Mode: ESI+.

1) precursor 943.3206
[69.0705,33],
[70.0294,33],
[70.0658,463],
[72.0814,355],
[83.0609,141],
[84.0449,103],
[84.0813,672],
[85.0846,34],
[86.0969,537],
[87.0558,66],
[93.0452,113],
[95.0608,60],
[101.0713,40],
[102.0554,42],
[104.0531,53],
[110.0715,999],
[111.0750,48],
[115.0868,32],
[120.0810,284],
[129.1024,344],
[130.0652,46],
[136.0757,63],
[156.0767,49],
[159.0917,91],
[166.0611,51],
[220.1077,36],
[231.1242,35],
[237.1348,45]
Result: By mass alone: 159.0917 C10H11N2+, 120.0810 C8H10N+, 95.0608 C5H7N2+, 93.0452 C5H5N2+, 87.0558 C3H7N2O+, 86.0969 C5H12N+, 84.0813 C5H10N+, 84.0449 C4H6NO+, 83.0609 C4H7N2+, 72.0814 C4H10N+, 70.0658 C4H8N+. No confident formula. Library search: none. It comes off at 346 s.

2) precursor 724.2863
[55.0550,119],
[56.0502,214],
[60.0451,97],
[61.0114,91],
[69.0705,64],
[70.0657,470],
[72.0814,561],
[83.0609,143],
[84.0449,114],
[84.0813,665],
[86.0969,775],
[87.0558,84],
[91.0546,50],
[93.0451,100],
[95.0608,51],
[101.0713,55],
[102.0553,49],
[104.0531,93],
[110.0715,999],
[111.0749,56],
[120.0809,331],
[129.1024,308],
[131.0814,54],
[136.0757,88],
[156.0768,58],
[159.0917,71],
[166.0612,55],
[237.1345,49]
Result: By mass alone: 159.0917 C10H11N2+, 156.0768 C6H10N3O2+, 131.0814 C5H11N2O2+, 120.0809 C8H10N+, 101.0713 C4H9N2O+, 95.0608 C5H7N2+, 93.0451 C5H5N2+, 87.0558 C3H7N2O+, 86.0969 C5H12N+, 84.0813 C5H10N+, 84.0449 C4H6NO+, 83.0609 C4H7N2+, 72.0814 C4H10N+, 70.0657 C4H8N+, 69.0705 C5H9+, 60.0451 C2H6NO+, 56.0502 C3H6N+, 55.0550 C4H7+. No confident formula. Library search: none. It comes off at 347 s.

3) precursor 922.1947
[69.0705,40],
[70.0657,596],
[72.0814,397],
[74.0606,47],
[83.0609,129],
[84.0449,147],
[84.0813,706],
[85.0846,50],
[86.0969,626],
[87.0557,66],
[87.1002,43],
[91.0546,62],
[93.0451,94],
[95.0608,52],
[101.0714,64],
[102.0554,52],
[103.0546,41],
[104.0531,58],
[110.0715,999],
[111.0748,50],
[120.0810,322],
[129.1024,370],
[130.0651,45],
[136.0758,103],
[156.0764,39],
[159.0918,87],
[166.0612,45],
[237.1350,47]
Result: By mass alone: 159.0918 C10H11N2+, 120.0810 C8H10N+, 102.0554 C4H8NO2+, 101.0714 C4H9N2O+, 95.0608 C5H7N2+, 93.0451 C5H5N2+, 91.0546 C7H7+, 87.0557 C3H7N2O+, 86.0969 C5H12N+, 84.0813 C5H10N+, 84.0449 C4H6NO+, 83.0609 C4H7N2+, 72.0814 C4H10N+, 70.0657 C4H8N+. No confident formula. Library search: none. It comes off at 347 s.

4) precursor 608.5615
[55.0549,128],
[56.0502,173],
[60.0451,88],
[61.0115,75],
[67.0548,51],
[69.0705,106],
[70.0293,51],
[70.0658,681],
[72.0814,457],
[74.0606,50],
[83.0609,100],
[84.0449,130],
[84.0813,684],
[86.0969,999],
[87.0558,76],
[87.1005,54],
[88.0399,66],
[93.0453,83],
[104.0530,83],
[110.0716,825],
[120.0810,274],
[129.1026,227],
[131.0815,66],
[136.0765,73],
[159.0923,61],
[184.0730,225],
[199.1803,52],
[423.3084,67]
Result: By mass alone: 159.0923 C10H11N2+, 136.0765 C8H10NO+, 131.0815 C5H11N2O2+, 120.0810 C8H10N+, 93.0453 C5H5N2+, 88.0399 C3H6NO2+, 87.0558 C3H7N2O+, 86.0969 C5H12N+, 84.0813 C5H10N+, 84.0449 C4H6NO+, 83.0609 C4H7N2+, 72.0814 C4H10N+, 70.0658 C4H8N+, 70.0293 C3H4NO+, 69.0705 C5H9+, 67.0548 C5H7+, 60.0451 C2H6NO+, 56.0502 C3H6N+, 55.0549 C4H7+. No confident formula. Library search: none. It comes off at 348 s.

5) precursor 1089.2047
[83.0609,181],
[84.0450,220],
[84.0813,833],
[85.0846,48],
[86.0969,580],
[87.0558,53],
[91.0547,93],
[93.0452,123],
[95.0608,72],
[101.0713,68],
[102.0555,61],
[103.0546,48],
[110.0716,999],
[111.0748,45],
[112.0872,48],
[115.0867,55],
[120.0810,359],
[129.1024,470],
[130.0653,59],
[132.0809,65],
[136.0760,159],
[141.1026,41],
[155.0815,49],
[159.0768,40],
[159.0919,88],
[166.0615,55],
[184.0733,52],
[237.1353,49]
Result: By mass alone: 159.0919 C10H11N2+, 132.0809 C9H10N+, 130.0653 C9H8N+, 120.0810 C8H10N+, 115.0867 C5H11N2O+, 102.0555 C4H8NO2+, 101.0713 C4H9N2O+, 95.0608 C5H7N2+, 93.0452 C5H5N2+, 91.0547 C7H7+, 87.0558 C3H7N2O+, 86.0969 C5H12N+, 84.0813 C5H10N+, 84.0450 C4H6NO+, 83.0609 C4H7N2+. No confident formula. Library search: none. It comes off at 353 s.

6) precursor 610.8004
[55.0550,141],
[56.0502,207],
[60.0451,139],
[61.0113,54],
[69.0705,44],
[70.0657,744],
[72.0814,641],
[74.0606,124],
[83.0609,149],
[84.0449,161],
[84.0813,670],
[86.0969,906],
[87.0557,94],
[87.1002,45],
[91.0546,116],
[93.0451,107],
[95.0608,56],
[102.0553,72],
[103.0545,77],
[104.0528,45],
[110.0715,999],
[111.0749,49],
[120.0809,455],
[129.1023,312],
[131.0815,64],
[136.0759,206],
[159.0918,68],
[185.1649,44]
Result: By mass alone: 159.0918 C10H11N2+, 131.0815 C5H11N2O2+, 120.0809 C8H10N+, 103.0545 C8H7+, 102.0553 C4H8NO2+, 95.0608 C5H7N2+, 93.0451 C5H5N2+, 91.0546 C7H7+, 87.0557 C3H7N2O+, 86.0969 C5H12N+, 84.0813 C5H10N+, 84.0449 C4H6NO+, 83.0609 C4H7N2+, 74.0606 C3H8NO+, 72.0814 C4H10N+, 70.0657 C4H8N+, 60.0451 C2H6NO+, 56.0502 C3H6N+, 55.0550 C4H7+. No confident formula. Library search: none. It comes off at 355 s.

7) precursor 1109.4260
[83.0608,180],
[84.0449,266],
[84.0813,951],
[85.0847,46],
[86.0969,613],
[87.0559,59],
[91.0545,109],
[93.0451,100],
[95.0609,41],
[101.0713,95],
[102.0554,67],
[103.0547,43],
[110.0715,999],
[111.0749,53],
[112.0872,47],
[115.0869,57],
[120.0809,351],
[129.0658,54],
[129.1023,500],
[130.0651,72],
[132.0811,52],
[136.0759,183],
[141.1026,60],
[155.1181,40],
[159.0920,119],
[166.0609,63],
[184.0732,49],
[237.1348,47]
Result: By mass alone: 159.0920 C10H11N2+, 132.0811 C9H10N+, 130.0651 C9H8N+, 129.0658 C5H9N2O2+, 120.0809 C8H10N+, 115.0869 C5H11N2O+, 102.0554 C4H8NO2+, 101.0713 C4H9N2O+, 93.0451 C5H5N2+, 91.0545 C7H7+, 87.0559 C3H7N2O+, 86.0969 C5H12N+, 84.0813 C5H10N+, 84.0449 C4H6NO+, 83.0608 C4H7N2+. No confident formula. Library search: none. It comes off at 355 s.

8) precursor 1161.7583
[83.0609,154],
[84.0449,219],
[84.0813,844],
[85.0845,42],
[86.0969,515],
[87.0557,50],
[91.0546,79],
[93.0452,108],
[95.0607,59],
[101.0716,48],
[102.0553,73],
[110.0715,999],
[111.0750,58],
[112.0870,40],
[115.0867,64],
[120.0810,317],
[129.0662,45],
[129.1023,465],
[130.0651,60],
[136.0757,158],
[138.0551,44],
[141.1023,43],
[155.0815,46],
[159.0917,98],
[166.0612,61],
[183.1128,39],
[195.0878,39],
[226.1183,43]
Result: By mass alone: 159.0917 C10H11N2+, 130.0651 C9H8N+, 120.0810 C8H10N+, 115.0867 C5H11N2O+, 102.0553 C4H8NO2+, 95.0607 C5H7N2+, 93.0452 C5H5N2+, 91.0546 C7H7+, 86.0969 C5H12N+, 84.0813 C5H10N+, 84.0449 C4H6NO+, 83.0609 C4H7N2+. No confident formula. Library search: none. It comes off at 356 s.

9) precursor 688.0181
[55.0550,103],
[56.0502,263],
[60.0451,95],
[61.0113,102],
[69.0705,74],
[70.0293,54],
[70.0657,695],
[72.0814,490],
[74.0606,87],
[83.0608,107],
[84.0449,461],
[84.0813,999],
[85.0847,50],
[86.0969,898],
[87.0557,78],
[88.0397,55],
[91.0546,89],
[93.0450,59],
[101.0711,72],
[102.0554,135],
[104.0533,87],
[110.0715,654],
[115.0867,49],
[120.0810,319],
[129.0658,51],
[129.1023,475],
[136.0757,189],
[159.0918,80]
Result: By mass alone: 159.0918 C10H11N2+, 129.0658 C5H9N2O2+, 120.0810 C8H10N+, 102.0554 C4H8NO2+, 101.0711 C4H9N2O+, 93.0450 C5H5N2+, 91.0546 C7H7+, 88.0397 C3H6NO2+, 87.0557 C3H7N2O+, 86.0969 C5H12N+, 84.0813 C5H10N+, 84.0449 C4H6NO+, 83.0608 C4H7N2+, 74.0606 C3H8NO+, 72.0814 C4H10N+, 70.0657 C4H8N+, 70.0293 C3H4NO+, 69.0705 C5H9+, 60.0451 C2H6NO+, 56.0502 C3H6N+, 55.0550 C4H7+. No confident formula. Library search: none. It comes off at 358 s.

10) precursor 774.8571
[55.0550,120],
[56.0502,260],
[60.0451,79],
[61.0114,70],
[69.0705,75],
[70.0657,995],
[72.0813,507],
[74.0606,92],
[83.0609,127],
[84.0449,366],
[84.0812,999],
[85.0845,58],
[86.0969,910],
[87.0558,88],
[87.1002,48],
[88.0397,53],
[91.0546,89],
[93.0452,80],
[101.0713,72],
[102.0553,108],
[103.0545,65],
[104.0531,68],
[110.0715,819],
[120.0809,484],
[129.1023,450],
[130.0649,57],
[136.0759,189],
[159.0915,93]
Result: By mass alone: 159.0915 C10H11N2+, 130.0649 C9H8N+, 120.0809 C8H10N+, 103.0545 C8H7+, 102.0553 C4H8NO2+, 101.0713 C4H9N2O+, 93.0452 C5H5N2+, 91.0546 C7H7+, 88.0397 C3H6NO2+, 87.0558 C3H7N2O+, 86.0969 C5H12N+, 84.0812 C5H10N+, 84.0449 C4H6NO+, 83.0609 C4H7N2+, 74.0606 C3H8NO+, 72.0813 C4H10N+, 70.0657 C4H8N+, 69.0705 C5H9+, 60.0451 C2H6NO+, 56.0502 C3H6N+, 55.0550 C4H7+. No confident formula. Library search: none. It comes off at 358 s.

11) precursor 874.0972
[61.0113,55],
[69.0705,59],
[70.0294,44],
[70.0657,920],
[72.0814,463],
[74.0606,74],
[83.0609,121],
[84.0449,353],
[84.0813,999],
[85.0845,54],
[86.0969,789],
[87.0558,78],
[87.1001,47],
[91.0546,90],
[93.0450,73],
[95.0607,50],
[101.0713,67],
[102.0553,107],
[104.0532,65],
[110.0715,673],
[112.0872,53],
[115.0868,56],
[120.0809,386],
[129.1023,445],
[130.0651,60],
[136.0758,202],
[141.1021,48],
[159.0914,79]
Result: By mass alone: 159.0914 C10H11N2+, 130.0651 C9H8N+, 120.0809 C8H10N+, 115.0868 C5H11N2O+, 102.0553 C4H8NO2+, 101.0713 C4H9N2O+, 95.0607 C5H7N2+, 93.0450 C5H5N2+, 91.0546 C7H7+, 87.0558 C3H7N2O+, 86.0969 C5H12N+, 84.0813 C5H10N+, 84.0449 C4H6NO+, 83.0609 C4H7N2+, 74.0606 C3H8NO+, 72.0814 C4H10N+, 70.0657 C4H8N+, 69.0705 C5H9+. No confident formula. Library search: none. It comes off at 359 s.

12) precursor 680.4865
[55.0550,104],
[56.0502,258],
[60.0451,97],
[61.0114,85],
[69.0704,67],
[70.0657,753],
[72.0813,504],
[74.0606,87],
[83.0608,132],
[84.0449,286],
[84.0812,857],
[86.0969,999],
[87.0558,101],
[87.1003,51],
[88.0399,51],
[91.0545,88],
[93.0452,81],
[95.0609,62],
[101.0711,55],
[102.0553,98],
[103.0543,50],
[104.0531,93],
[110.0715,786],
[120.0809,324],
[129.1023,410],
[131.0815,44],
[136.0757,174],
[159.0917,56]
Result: By mass alone: 159.0917 C10H11N2+, 120.0809 C8H10N+, 103.0543 C8H7+, 102.0553 C4H8NO2+, 101.0711 C4H9N2O+, 95.0609 C5H7N2+, 93.0452 C5H5N2+, 91.0545 C7H7+, 88.0399 C3H6NO2+, 87.0558 C3H7N2O+, 86.0969 C5H12N+, 84.0812 C5H10N+, 84.0449 C4H6NO+, 83.0608 C4H7N2+, 74.0606 C3H8NO+, 72.0813 C4H10N+, 70.0657 C4H8N+, 69.0704 C5H9+, 60.0451 C2H6NO+, 56.0502 C3H6N+, 55.0550 C4H7+. No confident formula. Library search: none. It comes off at 360 s.

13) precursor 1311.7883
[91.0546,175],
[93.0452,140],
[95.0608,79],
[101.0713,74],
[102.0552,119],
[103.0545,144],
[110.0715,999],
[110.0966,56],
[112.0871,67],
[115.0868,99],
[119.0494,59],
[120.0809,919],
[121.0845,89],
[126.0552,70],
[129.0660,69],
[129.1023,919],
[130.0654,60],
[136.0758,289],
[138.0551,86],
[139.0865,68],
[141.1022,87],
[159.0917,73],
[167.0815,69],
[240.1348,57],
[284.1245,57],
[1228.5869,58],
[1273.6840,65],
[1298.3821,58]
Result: By mass alone: 159.0917 C10H11N2+, 130.0654 C9H8N+, 129.0660 C5H9N2O2+, 120.0809 C8H10N+, 115.0868 C5H11N2O+, 110.0966 C7H12N+, 103.0545 C8H7+, 102.0552 C4H8NO2+, 101.0713 C4H9N2O+, 95.0608 C5H7N2+, 93.0452 C5H5N2+, 91.0546 C7H7+. No confident formula. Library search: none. It comes off at 360 s.

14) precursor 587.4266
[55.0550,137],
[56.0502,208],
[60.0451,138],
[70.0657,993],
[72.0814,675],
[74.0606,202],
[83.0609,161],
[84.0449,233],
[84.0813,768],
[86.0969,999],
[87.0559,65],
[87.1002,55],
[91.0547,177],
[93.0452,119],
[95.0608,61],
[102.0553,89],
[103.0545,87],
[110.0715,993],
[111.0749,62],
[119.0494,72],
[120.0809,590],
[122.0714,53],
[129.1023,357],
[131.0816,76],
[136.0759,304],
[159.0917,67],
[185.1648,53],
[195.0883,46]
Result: By mass alone: 159.0917 C10H11N2+, 131.0816 C5H11N2O2+, 122.0714 C6H8N3+, 120.0809 C8H10N+, 103.0545 C8H7+, 102.0553 C4H8NO2+, 95.0608 C5H7N2+, 93.0452 C5H5N2+, 91.0547 C7H7+, 87.0559 C3H7N2O+, 86.0969 C5H12N+, 84.0813 C5H10N+, 84.0449 C4H6NO+, 83.0609 C4H7N2+, 74.0606 C3H8NO+, 72.0814 C4H10N+, 70.0657 C4H8N+, 60.0451 C2H6NO+, 56.0502 C3H6N+, 55.0550 C4H7+. No confident formula. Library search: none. It comes off at 362 s.

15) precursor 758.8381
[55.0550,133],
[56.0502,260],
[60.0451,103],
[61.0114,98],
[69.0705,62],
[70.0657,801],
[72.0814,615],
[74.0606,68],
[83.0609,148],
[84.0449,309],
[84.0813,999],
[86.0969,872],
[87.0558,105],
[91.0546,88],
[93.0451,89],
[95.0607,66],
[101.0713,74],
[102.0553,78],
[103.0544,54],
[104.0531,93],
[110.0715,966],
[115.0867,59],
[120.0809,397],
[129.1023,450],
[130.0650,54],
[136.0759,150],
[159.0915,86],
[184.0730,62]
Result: By mass alone: 159.0915 C10H11N2+, 130.0650 C9H8N+, 120.0809 C8H10N+, 115.0867 C5H11N2O+, 103.0544 C8H7+, 102.0553 C4H8NO2+, 101.0713 C4H9N2O+, 95.0607 C5H7N2+, 93.0451 C5H5N2+, 91.0546 C7H7+, 87.0558 C3H7N2O+, 86.0969 C5H12N+, 84.0813 C5H10N+, 84.0449 C4H6NO+, 83.0609 C4H7N2+, 74.0606 C3H8NO+, 72.0814 C4H10N+, 70.0657 C4H8N+, 69.0705 C5H9+, 60.0451 C2H6NO+, 56.0502 C3H6N+, 55.0550 C4H7+. No confident formula. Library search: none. It comes off at 363 s.

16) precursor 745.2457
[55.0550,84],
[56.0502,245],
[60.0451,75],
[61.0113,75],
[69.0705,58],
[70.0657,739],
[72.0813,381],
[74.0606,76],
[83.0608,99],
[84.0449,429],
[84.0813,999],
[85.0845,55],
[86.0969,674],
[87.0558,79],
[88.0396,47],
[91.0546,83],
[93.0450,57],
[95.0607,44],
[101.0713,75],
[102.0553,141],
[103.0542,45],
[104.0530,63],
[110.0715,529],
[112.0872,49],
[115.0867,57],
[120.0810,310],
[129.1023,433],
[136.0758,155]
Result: By mass alone: 120.0810 C8H10N+, 115.0867 C5H11N2O+, 102.0553 C4H8NO2+, 101.0713 C4H9N2O+, 93.0450 C5H5N2+, 91.0546 C7H7+, 87.0558 C3H7N2O+, 86.0969 C5H12N+, 84.0813 C5H10N+, 84.0449 C4H6NO+, 83.0608 C4H7N2+, 74.0606 C3H8NO+, 72.0813 C4H10N+, 70.0657 C4H8N+, 69.0705 C5H9+, 60.0451 C2H6NO+, 56.0502 C3H6N+, 55.0550 C4H7+. Candidate ion formulas, none certain: C23H45N4O23+ (95% of fragment height). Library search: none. It comes off at 363 s.

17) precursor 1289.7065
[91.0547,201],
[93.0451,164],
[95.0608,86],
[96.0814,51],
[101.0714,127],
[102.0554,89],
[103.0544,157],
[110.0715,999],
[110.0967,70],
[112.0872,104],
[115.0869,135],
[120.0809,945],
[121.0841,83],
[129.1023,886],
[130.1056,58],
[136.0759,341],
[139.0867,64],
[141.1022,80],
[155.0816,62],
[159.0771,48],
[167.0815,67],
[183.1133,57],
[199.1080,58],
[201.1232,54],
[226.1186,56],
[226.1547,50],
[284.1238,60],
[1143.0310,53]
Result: By mass alone: 120.0809 C8H10N+, 115.0869 C5H11N2O+, 110.0967 C7H12N+, 103.0544 C8H7+, 102.0554 C4H8NO2+, 101.0714 C4H9N2O+, 96.0814 C6H10N+, 95.0608 C5H7N2+, 93.0451 C5H5N2+, 91.0547 C7H7+. No confident formula. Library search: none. It comes off at 364 s.

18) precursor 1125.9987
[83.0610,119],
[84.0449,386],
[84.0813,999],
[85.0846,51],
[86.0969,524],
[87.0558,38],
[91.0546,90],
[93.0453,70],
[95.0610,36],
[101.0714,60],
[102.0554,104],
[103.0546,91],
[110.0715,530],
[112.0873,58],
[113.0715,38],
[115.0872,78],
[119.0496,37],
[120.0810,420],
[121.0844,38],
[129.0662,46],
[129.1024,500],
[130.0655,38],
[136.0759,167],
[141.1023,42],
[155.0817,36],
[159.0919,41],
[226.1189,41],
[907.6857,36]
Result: By mass alone: 120.0810 C8H10N+, 115.0872 C5H11N2O+, 103.0546 C8H7+, 102.0554 C4H8NO2+, 101.0714 C4H9N2O+, 91.0546 C7H7+, 86.0969 C5H12N+, 84.0813 C5H10N+, 84.0449 C4H6NO+, 83.0610 C4H7N2+. No confident formula. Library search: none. It comes off at 365 s.

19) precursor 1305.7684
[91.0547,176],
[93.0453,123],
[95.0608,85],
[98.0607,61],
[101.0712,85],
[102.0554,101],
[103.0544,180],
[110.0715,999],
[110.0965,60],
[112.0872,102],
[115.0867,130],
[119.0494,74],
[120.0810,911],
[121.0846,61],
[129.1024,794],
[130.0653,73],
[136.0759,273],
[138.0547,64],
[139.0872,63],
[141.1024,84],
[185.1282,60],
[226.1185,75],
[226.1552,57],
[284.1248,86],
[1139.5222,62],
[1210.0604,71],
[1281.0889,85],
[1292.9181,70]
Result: By mass alone: 139.0872 C7H11N2O+, 130.0653 C9H8N+, 120.0810 C8H10N+, 115.0867 C5H11N2O+, 110.0965 C7H12N+, 103.0544 C8H7+, 102.0554 C4H8NO2+, 101.0712 C4H9N2O+, 98.0607 C5H8NO+, 95.0608 C5H7N2+, 91.0547 C7H7+. No confident formula. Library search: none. It comes off at 365 s.

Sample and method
Source: Golden Syrian hamster
MS platform: Q Exactive Plus
Study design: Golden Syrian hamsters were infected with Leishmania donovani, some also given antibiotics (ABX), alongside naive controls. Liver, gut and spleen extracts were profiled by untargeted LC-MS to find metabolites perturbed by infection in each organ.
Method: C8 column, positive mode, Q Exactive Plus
Material: spleen
Health: uninfected
Treatment: no antibiotics
Dataset: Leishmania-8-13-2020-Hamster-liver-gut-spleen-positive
